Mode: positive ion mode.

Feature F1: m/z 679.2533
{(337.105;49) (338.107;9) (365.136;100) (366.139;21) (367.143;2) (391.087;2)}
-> Formula candidates: C33H43O15+ (100% of fragment height). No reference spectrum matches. tR 363 s.

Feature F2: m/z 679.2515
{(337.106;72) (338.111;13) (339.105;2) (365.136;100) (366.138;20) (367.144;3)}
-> Best ion formula, uncertain: C38H40NaO10+. This ion alone may not settle the call. tR 396 s.

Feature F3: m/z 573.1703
{(233.079;6) (261.109;7)(C13H18NaO4+) (337.104;18) (338.108;4) (365.136;15) (381.082;3) (399.081;3)(C22H16NaO6+) (434.076;3) (573.171;100)(C30H30NaO10+ (precursor))}
-> Likely formula C30H30O10 ([M+Na]+, ion C30H30NaO10+). A better scan would help confirm this. tR 402 s.
Structure candidates for C30H30O10 [M+Na]+, most likely first: 13% O=C(OCCOCCOC(=O)c1ccccc1C(=O)OCCOCCOC(=O)c1ccccc1)c1ccccc1 (in silico) | 87% other

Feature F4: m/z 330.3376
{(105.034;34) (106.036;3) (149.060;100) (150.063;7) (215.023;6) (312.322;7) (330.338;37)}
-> Composition C20H44NO2+; not identified further. tR 408 s.

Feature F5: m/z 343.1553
{(105.034;100)(C7H5O+) (106.037;6) (163.076;78)(C10H11O2+) (164.081;10) (179.003;4) (341.271;4)}
-> Tentatively Di(propylene glycol) dibenzoate, CC(COCC(C)OC(=O)c1ccccc1)OC(=O)c1ccccc1 (C20H22O5, [M+H]+). Class: Benzene and substituted derivatives. tR 429 s.
Structure candidates for C20H22O5 [M+H]+, most likely first: 60% Di(propylene glycol) dibenzoate, CC(COCC(C)OC(=O)c1ccccc1)OC(=O)c1ccccc1 | 11% 2-(2-benzoyloxypropoxy)propyl benzoate, CC(COC(=O)c1ccccc1)OCC(C)OC(=O)c1ccccc1 | 10% 3-(3-benzoyloxypropoxy)propyl benzoate, O=C(OCCCOCCCOC(=O)c1ccccc1)c1ccccc1 | 9% 2-(1-benzoyloxypropan-2-yloxy)propyl benzoate, CC(COC(=O)c1ccccc1)OC(C)COC(=O)c1ccccc1 | 10% other

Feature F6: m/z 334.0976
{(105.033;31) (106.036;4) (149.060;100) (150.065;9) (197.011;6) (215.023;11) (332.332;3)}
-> No confident formula. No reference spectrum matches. tR 446 s.

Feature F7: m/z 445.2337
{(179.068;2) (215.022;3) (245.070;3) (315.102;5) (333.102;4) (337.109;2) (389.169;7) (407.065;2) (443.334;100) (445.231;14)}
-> Composition C20H39NaO7P+; not identified further. This ion alone may not settle the call. Some main peaks are unassigned, so the spectrum may be mixed. tR 451 s.

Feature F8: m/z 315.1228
{(95.048;2) (105.034;33)(C7H5O+) (106.037;4) (149.060;100)(C9H9O2+) (150.064;12)}
-> [M+H]+ of C18H18O5; probably Diethylene glycol dibenzoate, O=C(OCCOCCOC(=O)c1ccccc1)c1ccccc1 or a near isomer. tR 457 s.
Structure candidates for C18H18O5 [M+H]+, most likely first: 42% Diethylene glycol dibenzoate, O=C(OCCOCCOC(=O)c1ccccc1)c1ccccc1 | 58% other

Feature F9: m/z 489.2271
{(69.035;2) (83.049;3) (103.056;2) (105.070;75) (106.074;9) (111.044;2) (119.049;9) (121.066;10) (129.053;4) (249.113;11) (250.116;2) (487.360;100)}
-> Best ion formula, uncertain: C30H33O6+. This ion alone may not settle the call. tR 460 s.

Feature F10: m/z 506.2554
{(83.049;4) (105.070;100)(C8H9+) (106.074;11) (111.044;7)(C6H7O2+) (119.049;12)(C8H7O+) (121.065;12)(C8H9O+) (129.055;6)(C6H9O3+) (163.075;2) (215.023;2) (249.111;31)(C14H17O4+) (250.115;4) (369.169;3) (391.083;3) (391.142;2) (489.215;3)}
-> Tentatively Cc1ccc(C2OCC(C3OC(c4ccc(C)cc4)OC4COC(c5ccc(C)cc5)OC43)O2)cc1 or a related isomer (C30H32O6, [M+NH4]+). tR 461 s.
Structure candidates for C30H32O6 [M+NH4]+, most likely first: 19% Cc1ccc(C2OCC(C3OC(c4ccc(C)cc4)OC4COC(c5ccc(C)cc5)OC43)O2)cc1 | 81% other

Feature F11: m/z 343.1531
{(105.034;100)(C7H5O+) (106.039;13) (149.059;8)(C9H9O2+) (163.076;97)(C10H11O2+) (164.079;13) (197.008;5) (283.267;5) (341.270;8)}
-> Tentatively Di(propylene glycol) dibenzoate, CC(COCC(C)OC(=O)c1ccccc1)OC(=O)c1ccccc1 (C20H22O5, [M+H]+). Class: Benzene and substituted derivatives. tR 464 s.
Structure candidates for C20H22O5 [M+H]+, most likely first: 60% Di(propylene glycol) dibenzoate, CC(COCC(C)OC(=O)c1ccccc1)OC(=O)c1ccccc1 | 11% 2-(2-benzoyloxypropoxy)propyl benzoate, CC(COC(=O)c1ccccc1)OCC(C)OC(=O)c1ccccc1 | 10% 3-(3-benzoyloxypropoxy)propyl benzoate, O=C(OCCCOCCCOC(=O)c1ccccc1)c1ccccc1 | 9% 2-(1-benzoyloxypropan-2-yloxy)propyl benzoate, CC(COC(=O)c1ccccc1)OC(C)COC(=O)c1ccccc1 | 10% other

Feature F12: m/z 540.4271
{(81.070;3) (102.091;7)(C5H12NO+) (123.116;12)(C9H15+) (283.263;25)(C18H35O2+) (284.266;5) (300.293;6)(C18H38NO2+) (340.322;100)(C21H42NO2+) (341.325;24) (342.328;3) (366.338;7)(C23H44NO2+) (540.424;28)(C31H58NO6+ (precursor))}
-> Likely formula C31H57NO6 ([M+H]+, ion C31H58NO6+). Class: Fatty Acyls. tR 467 s.
Structure candidates for C31H57NO6 [M+H]+, most likely first: 23% CCCCCCCCCCCCCCCC(=O)OCCN1C(C)(C)CC(OC(=O)CCC(=O)O)CC1(C)C (in silico) | 77% other

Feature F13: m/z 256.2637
{(74.062;4) (88.077;6)(C4H10NO+) (97.102;3)(C7H13+) (102.091;11)(C5H12NO+) (105.032;4) (158.155;3)(C9H20NO+ (C7H14 lost)) (256.263;100)(C16H34NO+ (precursor))}
-> [M+H]+ of C16H33NO; probably Palmitamide, CCCCCCCCCCCCCCCC(N)=O or a near isomer. Class: Fatty Acyls. tR 468 s.
Structure candidates for C16H33NO [M+H]+, most likely first: 74% Palmitamide, CCCCCCCCCCCCCCCC(N)=O | 26% other

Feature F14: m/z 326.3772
{(105.033;5) (186.223;30)(C12H28N+) (326.381;100)(C22H48N+ (precursor))}
-> Tentatively Didecyl-dimethylammonium, CCCCCCCCCC[N+](C)(C)CCCCCCCCCC or a related isomer (C22H48N, [M]+). Class: Organonitrogen compounds. A better scan would help confirm this. tR 474 s.
Structure candidates for C22H48N [M]+, most likely first: 56% Didecyl-dimethylammonium, CCCCCCCCCC[N+](C)(C)CCCCCCCCCC | 5% decyl-dimethyl-(8-methylnonyl)azanium, CCCCCCCCCC[N+](C)(C)CCCCCCCC(C)C | 39% other

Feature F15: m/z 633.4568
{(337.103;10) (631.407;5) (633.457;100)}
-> Composition C32H66NaO10+; not identified further. This ion alone may not settle the call. tR 479 s.

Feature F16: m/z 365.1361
{(105.035;5)(C7H5O+) (243.102;12) (365.136;100)(C20H22NaO5+ (precursor))}
-> Best ion formula, uncertain: C20H22NaO5+. tR 488 s.
Structure candidates for C20H22O5 [M+Na]+, most likely first: 29% Di(propylene glycol) dibenzoate, CC(COCC(C)OC(=O)c1ccccc1)OC(=O)c1ccccc1 | 9% 2-(2-benzoyloxypropoxy)propyl benzoate, CC(COC(=O)c1ccccc1)OCC(C)OC(=O)c1ccccc1 | 6% 3-(3-benzoyloxypropoxy)propyl benzoate, O=C(OCCCOCCCOC(=O)c1ccccc1)c1ccccc1 | 5% [2-(benzoyloxymethyl)-2-(hydroxymethyl)butyl] benzoate, CCC(CO)(COC(=O)c1ccccc1)COC(=O)c1ccccc1 | 51% other

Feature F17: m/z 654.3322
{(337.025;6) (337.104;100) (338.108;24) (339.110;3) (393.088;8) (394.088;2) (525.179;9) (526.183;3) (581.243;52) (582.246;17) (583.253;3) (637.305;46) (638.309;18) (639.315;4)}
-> Best ion formula, uncertain: C33H54NO8P2+. tR 500 s.

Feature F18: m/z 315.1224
{(105.034;34)(C7H5O+) (106.036;3) (149.060;100)(C9H9O2+) (150.065;14)}
-> [M+H]+ of C18H18O5; probably Diethylene glycol dibenzoate, O=C(OCCOCCOC(=O)c1ccccc1)c1ccccc1 or a near isomer. tR 526 s.
Structure candidates for C18H18O5 [M+H]+, most likely first: 42% Diethylene glycol dibenzoate, O=C(OCCOCCOC(=O)c1ccccc1)c1ccccc1 | 58% other

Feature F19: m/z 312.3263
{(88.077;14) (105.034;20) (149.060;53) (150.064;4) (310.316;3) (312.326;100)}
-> Composition C20H42NO+; not identified further. A better scan would help confirm this. tR 534 s.

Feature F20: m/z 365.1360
{(105.034;5)(C7H5O+) (243.098;11)(C13H16NaO3+) (365.136;100)(C20H22NaO5+ (precursor))}
-> Best ion formula, uncertain: C20H22NaO5+. tR 551 s.
Structure candidates for C20H22O5 [M+Na]+, most likely first: 29% Di(propylene glycol) dibenzoate, CC(COCC(C)OC(=O)c1ccccc1)OC(=O)c1ccccc1 | 9% 2-(2-benzoyloxypropoxy)propyl benzoate, CC(COC(=O)c1ccccc1)OCC(C)OC(=O)c1ccccc1 | 6% 3-(3-benzoyloxypropoxy)propyl benzoate, O=C(OCCCOCCCOC(=O)c1ccccc1)c1ccccc1 | 5% [2-(benzoyloxymethyl)-2-(hydroxymethyl)butyl] benzoate, CCC(CO)(COC(=O)c1ccccc1)COC(=O)c1ccccc1 | 51% other

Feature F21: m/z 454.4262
{(93.070;7)(C7H9+) (121.102;7)(C9H13+) (138.128;43)(C9H16N+) (139.110;9)(C9H15O+) (139.134;5) (149.062;14) (166.125;27) (184.133;77)(C10H18NO2+) (268.299;16)(C18H38N+) (269.303;7) (270.316;100)(C18H40N+) (271.320;19) (408.421;30)(C27H54NO+ (CH2O2 lost)) (409.430;10) (436.415;24)(C28H54NO2+ (H2O lost)) (437.419;13)}
-> Tentatively 10-(octadecylamino)-10-oxodecanoic acid, CCCCCCCCCCCCCCCCCCNC(=O)CCCCCCCCC(=O)O or a related isomer (C28H55NO3, [M+H]+). Class: Fatty Acyls. A better scan would help confirm this. tR 554 s.
Structure candidates for C28H55NO3 [M+H]+, most likely first: 63% 10-(octadecylamino)-10-oxodecanoic acid, CCCCCCCCCCCCCCCCCCNC(=O)CCCCCCCCC(=O)O | 37% other

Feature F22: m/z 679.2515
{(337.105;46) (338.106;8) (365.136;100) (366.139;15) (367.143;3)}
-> Formula candidates: C40H39O10+ (100% of fragment height). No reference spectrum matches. tR 557 s.

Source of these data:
Instrument: maXis
Study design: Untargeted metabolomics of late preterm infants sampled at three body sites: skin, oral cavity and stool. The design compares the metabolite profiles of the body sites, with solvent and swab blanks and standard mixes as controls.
Run details: run type: blank; method: C18 RP-UPLC maXis Impact positive mode
